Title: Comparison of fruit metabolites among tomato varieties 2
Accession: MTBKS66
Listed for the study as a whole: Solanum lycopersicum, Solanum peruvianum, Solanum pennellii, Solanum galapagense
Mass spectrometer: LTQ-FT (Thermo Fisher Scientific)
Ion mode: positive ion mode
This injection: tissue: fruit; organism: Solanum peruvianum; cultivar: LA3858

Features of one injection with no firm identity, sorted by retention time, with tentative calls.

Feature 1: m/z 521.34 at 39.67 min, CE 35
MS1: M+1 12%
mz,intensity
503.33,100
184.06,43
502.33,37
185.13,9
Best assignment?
Tentative composition C26H51NO7P+. The selected precursor is its M+1 isotope peak.

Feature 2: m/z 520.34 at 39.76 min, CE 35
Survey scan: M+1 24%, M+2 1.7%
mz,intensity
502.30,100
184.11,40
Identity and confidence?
Tentative composition C26H51NO7P+. A better scan would help confirm this. Estimated probability 0.70.

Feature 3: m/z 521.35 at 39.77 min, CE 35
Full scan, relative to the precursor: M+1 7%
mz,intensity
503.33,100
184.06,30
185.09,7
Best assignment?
Tentative composition C26H51NO7P+. The selected precursor is its M+1 isotope peak.

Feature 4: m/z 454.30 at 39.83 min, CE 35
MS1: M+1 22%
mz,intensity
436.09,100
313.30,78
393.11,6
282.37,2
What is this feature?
Tentative composition C21H45NO7P+. A better scan would help confirm this.

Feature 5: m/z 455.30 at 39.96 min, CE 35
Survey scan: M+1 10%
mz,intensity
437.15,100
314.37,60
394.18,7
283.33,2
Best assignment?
Tentative composition C21H45NO7P+. The selected precursor is its M+1 isotope peak.

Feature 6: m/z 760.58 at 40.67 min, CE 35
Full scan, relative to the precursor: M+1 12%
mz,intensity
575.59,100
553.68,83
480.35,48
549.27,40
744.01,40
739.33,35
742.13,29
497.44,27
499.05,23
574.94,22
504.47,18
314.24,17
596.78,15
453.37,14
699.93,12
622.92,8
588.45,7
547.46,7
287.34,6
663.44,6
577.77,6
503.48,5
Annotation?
Tentative composition C42H83NO8P+. A better scan would help confirm this.

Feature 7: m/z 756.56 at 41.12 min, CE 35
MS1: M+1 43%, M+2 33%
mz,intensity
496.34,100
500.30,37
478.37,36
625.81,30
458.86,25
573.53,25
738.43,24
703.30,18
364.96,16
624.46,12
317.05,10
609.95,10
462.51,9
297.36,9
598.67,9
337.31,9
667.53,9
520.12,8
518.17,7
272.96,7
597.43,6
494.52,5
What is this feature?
Tentative composition C42H79NO8P+. A better scan would help confirm this. Estimated probability 0.73.

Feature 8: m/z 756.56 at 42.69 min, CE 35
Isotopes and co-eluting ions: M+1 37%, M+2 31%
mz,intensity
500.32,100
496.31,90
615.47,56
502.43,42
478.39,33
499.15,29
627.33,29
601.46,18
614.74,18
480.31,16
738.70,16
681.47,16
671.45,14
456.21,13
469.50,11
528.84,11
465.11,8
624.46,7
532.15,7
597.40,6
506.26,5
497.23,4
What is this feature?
Tentative composition C42H79NO8P+. A better scan would help confirm this.

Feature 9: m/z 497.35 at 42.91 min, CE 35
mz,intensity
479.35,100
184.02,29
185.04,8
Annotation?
Tentative composition C24H51NO7P+. The selected precursor is its M+1 isotope peak.

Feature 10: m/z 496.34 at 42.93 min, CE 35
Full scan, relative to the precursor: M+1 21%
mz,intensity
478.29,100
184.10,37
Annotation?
Tentative composition C24H51NO7P+. A better scan would help confirm this.

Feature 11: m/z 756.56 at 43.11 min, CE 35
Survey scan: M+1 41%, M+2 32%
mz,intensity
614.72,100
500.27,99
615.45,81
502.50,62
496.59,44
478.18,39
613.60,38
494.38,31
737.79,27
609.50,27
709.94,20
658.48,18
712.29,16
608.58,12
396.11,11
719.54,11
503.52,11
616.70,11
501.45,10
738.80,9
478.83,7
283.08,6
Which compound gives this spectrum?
Tentative composition C42H79NO8P+. A better scan would help confirm this.

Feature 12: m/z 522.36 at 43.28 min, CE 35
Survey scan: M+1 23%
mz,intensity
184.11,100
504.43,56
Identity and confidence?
Tentative composition C26H53NO7P+. A better scan would help confirm this.

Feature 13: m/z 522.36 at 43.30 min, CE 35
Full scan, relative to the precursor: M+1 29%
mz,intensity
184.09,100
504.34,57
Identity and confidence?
Tentative composition C26H53NO7P+. A better scan would help confirm this.

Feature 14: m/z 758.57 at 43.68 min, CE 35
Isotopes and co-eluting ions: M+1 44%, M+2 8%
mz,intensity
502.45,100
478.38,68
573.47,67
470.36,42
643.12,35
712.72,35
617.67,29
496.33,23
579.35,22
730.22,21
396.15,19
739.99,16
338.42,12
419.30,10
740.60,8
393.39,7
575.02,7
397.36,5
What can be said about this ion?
Tentative composition C42H81NO8P+. Estimated probability 0.61.

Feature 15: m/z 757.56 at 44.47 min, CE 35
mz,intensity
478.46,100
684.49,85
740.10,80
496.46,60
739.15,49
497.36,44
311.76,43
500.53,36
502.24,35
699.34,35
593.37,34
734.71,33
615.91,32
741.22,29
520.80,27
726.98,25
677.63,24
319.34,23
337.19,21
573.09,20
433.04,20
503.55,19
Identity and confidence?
Tentative composition C42H79NO8P+. The selected precursor is its M+1 isotope peak.

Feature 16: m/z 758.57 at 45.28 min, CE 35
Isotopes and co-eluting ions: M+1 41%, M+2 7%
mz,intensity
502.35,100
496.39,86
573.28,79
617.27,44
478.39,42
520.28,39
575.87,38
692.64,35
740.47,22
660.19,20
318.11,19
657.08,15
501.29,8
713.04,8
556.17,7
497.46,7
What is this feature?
Tentative composition C42H81NO8P+. A better scan would help confirm this.

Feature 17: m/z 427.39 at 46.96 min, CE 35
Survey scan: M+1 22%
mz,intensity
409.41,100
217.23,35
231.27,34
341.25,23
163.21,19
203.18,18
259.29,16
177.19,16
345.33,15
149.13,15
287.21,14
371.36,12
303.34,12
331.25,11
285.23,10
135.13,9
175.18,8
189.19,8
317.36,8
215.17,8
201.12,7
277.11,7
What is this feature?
Tentative composition C30H51O+. A better scan would help confirm this.

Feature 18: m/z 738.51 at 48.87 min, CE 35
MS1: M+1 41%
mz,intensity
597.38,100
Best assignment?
Tentative composition C41H73NO8P+. A better scan would help confirm this. Estimated probability 0.70.

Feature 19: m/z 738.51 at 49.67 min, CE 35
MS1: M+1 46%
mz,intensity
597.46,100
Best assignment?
Tentative composition C41H73NO8P+. A better scan would help confirm this.

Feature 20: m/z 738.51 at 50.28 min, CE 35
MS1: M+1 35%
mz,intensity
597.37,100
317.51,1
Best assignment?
Tentative composition C41H73NO8P+. A better scan would help confirm this. Estimated probability 0.70.

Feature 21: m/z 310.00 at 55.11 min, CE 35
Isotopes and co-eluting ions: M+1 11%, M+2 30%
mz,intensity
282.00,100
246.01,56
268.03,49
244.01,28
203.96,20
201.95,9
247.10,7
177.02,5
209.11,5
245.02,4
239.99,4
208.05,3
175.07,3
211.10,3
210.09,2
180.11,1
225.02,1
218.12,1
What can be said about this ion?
Likely inorganic or metal-containing ion. A better scan would help confirm this. Estimated probability 0.78.

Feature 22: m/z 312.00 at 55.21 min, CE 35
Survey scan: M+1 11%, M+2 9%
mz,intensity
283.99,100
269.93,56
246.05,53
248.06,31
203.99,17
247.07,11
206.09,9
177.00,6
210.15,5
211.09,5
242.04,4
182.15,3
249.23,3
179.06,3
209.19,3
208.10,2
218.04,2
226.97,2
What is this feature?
Likely inorganic or metal-containing ion. A better scan would help confirm this. Estimated probability 0.78.
